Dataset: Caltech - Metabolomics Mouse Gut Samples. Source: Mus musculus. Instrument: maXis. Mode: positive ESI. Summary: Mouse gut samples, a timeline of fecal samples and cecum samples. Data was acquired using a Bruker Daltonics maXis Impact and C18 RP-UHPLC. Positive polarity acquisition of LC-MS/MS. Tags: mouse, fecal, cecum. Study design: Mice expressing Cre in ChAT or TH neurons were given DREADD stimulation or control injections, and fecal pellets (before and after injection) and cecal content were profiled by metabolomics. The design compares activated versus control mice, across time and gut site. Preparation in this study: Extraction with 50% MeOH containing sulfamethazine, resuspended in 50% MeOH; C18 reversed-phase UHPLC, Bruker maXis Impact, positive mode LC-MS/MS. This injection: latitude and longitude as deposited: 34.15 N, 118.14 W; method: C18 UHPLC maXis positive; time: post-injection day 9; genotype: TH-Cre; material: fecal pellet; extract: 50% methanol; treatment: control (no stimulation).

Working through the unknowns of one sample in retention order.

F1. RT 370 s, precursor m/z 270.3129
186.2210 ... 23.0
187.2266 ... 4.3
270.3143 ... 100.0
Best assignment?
Ion formula C18H40N+; adduct and structure open. (p = 1.00).
Peak formulas, by exact mass: 186.2210: C12H28N+ (C6H12 lost); 270.3143: C18H40N+ (precursor)

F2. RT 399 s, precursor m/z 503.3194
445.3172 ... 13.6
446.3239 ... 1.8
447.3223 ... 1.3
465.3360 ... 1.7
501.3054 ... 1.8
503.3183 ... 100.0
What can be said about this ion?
Tentative composition C24H48NaO9+. This scan alone may not settle the call.

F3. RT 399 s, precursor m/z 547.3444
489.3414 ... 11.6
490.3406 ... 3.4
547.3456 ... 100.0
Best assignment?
Likely formula C26H52O10 ([M+Na]+, ion C26H52NaO10+). (p = 0.90).
Chance of each structure for C26H52O10 [M+Na]+: CCCCCCCCCCOCCOCCOCCOCCOCCOCCOCCOCC(=O)O 46%; none of these 54%
Peak formulas, by exact mass: 489.3414: C26H49O8+ (H3NaO2 lost); 547.3456: C26H52NaO10+ (precursor)

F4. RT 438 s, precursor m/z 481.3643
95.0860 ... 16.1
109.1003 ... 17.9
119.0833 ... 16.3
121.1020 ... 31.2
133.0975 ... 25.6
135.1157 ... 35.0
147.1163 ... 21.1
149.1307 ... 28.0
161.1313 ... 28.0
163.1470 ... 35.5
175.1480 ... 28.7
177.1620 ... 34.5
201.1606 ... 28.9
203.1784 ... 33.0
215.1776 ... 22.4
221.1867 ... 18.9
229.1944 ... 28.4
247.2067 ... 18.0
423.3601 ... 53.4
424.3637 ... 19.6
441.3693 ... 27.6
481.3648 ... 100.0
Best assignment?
Likely formula C30H50O3 ([M+Na]+, ion C30H50NaO3+). (p = 0.86).
Peak formulas, by exact mass: 95.0860: C7H11+; 109.1003: C8H13+; 135.1157: C10H15+; 147.1163: C11H15+; 149.1307: C11H17+; 161.1313: C12H17+; 163.1470: C12H19+; 175.1480: C13H19+; 177.1620: C13H21+; 203.1784: C15H23+; 215.1776: C16H23+; 221.1867: C13H26NaO+; 229.1944: C17H25+; 423.3601: C30H47O+ (H3NaO2 lost); 481.3648: C30H50NaO3+ (precursor)

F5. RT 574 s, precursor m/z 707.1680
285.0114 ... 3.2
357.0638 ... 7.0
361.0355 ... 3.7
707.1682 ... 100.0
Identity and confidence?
Reads as siloxane background ion. This scan alone may not settle the call. (p = 0.93)

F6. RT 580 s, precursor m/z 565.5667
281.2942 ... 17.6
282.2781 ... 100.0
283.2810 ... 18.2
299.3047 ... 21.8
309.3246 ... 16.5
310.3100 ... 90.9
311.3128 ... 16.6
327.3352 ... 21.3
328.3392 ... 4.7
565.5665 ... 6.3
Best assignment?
[M+H]+ of C36H72N2O2; probably N-[2-(hexadecanoylamino)ethyl]octadecanamide, CCCCCCCCCCCCCCCCCC(=O)NCCNC(=O)CCCCCCCCCCCCCCC or a near isomer. (p = 0.73).
Chance of each structure for C36H72N2O2 [M+H]+: N-[2-(hexadecanoylamino)ethyl]octadecanamide, CCCCCCCCCCCCCCCCCC(=O)NCCNC(=O)CCCCCCCCCCCCCCC 73%; none of these 27%
Peak formulas, by exact mass: 281.2942: C18H37N2+; 282.2781: C18H36NO+; 299.3047: C18H39N2O+; 309.3246: C20H41N2+; 310.3100: C20H40NO+; 327.3352: C20H43N2O+; 565.5665: C36H73N2O2+ (precursor)

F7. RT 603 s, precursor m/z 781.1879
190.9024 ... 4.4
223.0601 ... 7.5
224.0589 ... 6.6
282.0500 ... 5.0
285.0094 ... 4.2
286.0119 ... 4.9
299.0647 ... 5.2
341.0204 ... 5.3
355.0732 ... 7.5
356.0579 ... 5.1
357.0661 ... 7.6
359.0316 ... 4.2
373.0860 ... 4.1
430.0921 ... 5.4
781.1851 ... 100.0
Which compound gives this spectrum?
Reads as siloxane background ion. This scan alone may not settle the call. (p = 0.93)

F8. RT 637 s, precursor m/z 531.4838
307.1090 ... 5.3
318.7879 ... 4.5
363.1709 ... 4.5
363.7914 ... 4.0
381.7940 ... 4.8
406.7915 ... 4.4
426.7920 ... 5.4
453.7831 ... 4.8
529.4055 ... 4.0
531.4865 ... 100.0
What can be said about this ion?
Ion formula C32H64N2NaO2+; adduct and structure open. This ion alone may not settle the call.

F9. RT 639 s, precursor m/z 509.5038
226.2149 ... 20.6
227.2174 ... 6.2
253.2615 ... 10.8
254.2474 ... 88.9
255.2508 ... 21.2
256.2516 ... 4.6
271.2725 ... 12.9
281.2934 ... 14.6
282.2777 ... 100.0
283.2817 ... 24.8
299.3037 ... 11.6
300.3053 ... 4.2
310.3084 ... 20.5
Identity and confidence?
[M+H]+ of C32H64N2O2; a weak lead is N-[2-(tetradecanoylamino)ethyl]hexadecanamide, CCCCCCCCCCCCCCCC(=O)NCCNC(=O)CCCCCCCCCCCCC or something close to it. (p = 0.50).
Chance of each structure for C32H64N2O2 [M+H]+: N-[2-(tetradecanoylamino)ethyl]hexadecanamide, CCCCCCCCCCCCCCCC(=O)NCCNC(=O)CCCCCCCCCCCCC 50%; none of these 50%
Peak formulas, by exact mass: 226.2149: C14H28NO+; 253.2615: C16H33N2+; 254.2474: C16H32NO+; 271.2725: C16H35N2O+; 281.2934: C18H37N2+; 282.2777: C18H36NO+; 299.3037: C18H39N2O+; 310.3084: C20H40NO+

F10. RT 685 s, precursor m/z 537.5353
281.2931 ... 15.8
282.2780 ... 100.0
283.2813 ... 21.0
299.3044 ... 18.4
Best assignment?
[M+H]+ of C34H68N2O2; a weak lead is N-[2-(hexadecanoylamino)ethyl]hexadecanamide, CCCCCCCCCCCCCCCC(=O)NCCNC(=O)CCCCCCCCCCCCCCC or something close to it. (p = 0.68).
Chance of each structure for C34H68N2O2 [M+H]+: N-[2-(hexadecanoylamino)ethyl]hexadecanamide, CCCCCCCCCCCCCCCC(=O)NCCNC(=O)CCCCCCCCCCCCCCC 68%; none of these 32%
Peak formulas, by exact mass: 281.2931: C18H37N2+; 282.2780: C18H36NO+; 299.3044: C18H39N2O+

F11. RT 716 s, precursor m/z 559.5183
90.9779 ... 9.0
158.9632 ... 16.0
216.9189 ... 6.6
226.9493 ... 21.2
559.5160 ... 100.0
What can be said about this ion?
Reads as inorganic or metal-containing ion. (p = 0.80)

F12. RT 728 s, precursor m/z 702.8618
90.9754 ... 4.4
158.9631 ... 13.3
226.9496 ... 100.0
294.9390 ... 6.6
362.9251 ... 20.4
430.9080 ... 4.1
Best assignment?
Likely salt cluster ion: C7H14O21P2Na9+. This scan alone may not settle the call. (p = 0.75)

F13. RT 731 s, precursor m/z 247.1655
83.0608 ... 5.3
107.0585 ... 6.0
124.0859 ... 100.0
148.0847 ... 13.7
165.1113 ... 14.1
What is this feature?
Tentative composition C12H19N6+. (p = 0.74).
Peak formulas, by exact mass: 83.0608: C4H7N2+; 107.0585: C6H7N2+; 124.0859: C6H10N3+; 148.0847: C8H10N3+ (C4H9N3 lost); 165.1113: C8H13N4+ (C4H6N2 lost)

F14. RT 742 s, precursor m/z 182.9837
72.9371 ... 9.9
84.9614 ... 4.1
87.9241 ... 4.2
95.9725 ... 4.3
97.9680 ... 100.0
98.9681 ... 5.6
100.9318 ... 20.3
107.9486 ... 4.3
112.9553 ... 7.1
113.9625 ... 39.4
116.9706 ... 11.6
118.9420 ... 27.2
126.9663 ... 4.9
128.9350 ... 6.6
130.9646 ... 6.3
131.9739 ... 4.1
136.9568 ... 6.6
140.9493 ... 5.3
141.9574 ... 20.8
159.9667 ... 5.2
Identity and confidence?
Reads as inorganic or metal-containing ion. (p = 0.80)
